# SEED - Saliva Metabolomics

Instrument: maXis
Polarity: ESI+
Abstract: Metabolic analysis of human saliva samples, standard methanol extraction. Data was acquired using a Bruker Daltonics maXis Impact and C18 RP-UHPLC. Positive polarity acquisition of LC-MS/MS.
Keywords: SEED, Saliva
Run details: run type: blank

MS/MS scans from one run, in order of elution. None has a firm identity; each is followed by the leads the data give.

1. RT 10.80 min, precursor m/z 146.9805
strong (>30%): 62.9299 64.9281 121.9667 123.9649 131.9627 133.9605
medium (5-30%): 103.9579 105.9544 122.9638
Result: Likely inorganic or metal-containing ion.

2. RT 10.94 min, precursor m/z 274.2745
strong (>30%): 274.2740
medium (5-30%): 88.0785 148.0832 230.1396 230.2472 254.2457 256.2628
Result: Ion formula C16H36NO2+; adduct and structure open. This scan alone may not settle the call.

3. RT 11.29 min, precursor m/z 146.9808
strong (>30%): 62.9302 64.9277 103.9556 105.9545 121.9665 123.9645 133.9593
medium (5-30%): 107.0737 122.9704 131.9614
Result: Likely inorganic or metal-containing ion.

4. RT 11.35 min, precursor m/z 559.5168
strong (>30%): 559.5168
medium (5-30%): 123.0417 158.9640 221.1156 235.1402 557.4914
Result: Likely inorganic or metal-containing ion. This scan alone may not settle the call.

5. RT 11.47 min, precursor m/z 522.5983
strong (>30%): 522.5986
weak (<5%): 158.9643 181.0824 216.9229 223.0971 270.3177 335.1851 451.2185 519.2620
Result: Best ion formula, uncertain: C36H76N+. This scan alone may not settle the call.

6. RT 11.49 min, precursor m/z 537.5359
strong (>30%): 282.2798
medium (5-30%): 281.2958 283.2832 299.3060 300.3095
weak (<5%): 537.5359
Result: [M+H]+ of C34H68N2O2; a weak lead is N-[2-(hexadecanoylamino)ethyl]hexadecanamide, CCCCCCCCCCCCCCCC(=O)NCCNC(=O)CCCCCCCCCCCCCCC or something close to it.
Structure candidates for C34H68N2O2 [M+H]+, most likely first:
N-[2-(hexadecanoylamino)ethyl]hexadecanamide, CCCCCCCCCCCCCCCC(=O)NCCNC(=O)CCCCCCCCCCCCCCC (0.68)
other (0.32)
Annotated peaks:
537.5359 = C34H69N2O2+ precursor
299.3060 = C18H39N2O+
282.2798 = C18H36NO+
281.2958 = C18H37N2+

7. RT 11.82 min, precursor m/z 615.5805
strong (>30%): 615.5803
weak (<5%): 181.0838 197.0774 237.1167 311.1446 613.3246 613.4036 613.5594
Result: Ion formula C38H76N2NaO2+; adduct and structure open. Another ion of the same compound would help confirm this.

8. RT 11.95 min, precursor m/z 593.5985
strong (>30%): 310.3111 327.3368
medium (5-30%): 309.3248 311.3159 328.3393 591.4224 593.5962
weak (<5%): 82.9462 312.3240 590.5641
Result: Best ion formula, uncertain: C38H77N2O2+. This spectrum alone may not be enough to confirm it.
Structure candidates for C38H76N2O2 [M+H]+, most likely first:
CCCCCCCCCCCCCCCCCC(=O)NCCNC(=O)CCCCCCCCCCCCCCCCC (0.52)
N-(2-aminoethyl)-N-octadecanoyloctadecanamide, CCCCCCCCCCCCCCCCCC(=O)N(CCN)C(=O)CCCCCCCCCCCCCCCCC (0.03)
other (0.45)
Annotated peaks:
593.5962 = C38H77N2O2+ precursor
327.3368 = C20H43N2O+
310.3111 = C20H40NO+

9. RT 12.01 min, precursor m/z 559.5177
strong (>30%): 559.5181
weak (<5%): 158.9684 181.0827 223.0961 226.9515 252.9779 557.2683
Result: Ion formula C34H68N2NaO2+; adduct and structure open. Another ion of the same compound would help confirm this.

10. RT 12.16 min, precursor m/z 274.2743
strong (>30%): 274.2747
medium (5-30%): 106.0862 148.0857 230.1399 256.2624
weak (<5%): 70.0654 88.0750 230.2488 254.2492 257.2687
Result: Ion C16H36NO2+, likely [M+H]+ of C16H35NO2; structure open.

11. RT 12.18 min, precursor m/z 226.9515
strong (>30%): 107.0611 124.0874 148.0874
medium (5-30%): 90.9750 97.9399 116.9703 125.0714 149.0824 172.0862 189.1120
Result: Likely inorganic or metal-containing ion. This scan alone may not settle the call.

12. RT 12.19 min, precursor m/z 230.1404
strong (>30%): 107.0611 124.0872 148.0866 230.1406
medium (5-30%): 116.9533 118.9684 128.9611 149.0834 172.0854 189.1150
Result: Best ion formula, uncertain: C12H16N5+. This scan alone may not settle the call.
Annotated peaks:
230.1406 = C12H16N5+ precursor
149.0834 = C7H9N4+ loss of C5H7N
148.0866 = C8H10N3+ loss of C4H6N2
124.0872 = C6H10N3+
107.0611 = C6H7N2+

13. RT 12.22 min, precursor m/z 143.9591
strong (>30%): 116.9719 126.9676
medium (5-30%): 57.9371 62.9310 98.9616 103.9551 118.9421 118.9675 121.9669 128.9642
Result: Likely inorganic or metal-containing ion.

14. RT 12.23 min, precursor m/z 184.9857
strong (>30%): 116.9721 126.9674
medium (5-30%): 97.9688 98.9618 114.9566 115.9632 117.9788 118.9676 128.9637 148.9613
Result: Likely inorganic or metal-containing ion.

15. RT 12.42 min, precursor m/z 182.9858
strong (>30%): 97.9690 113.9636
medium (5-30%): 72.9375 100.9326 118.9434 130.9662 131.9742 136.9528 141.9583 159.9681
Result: Likely inorganic or metal-containing ion.
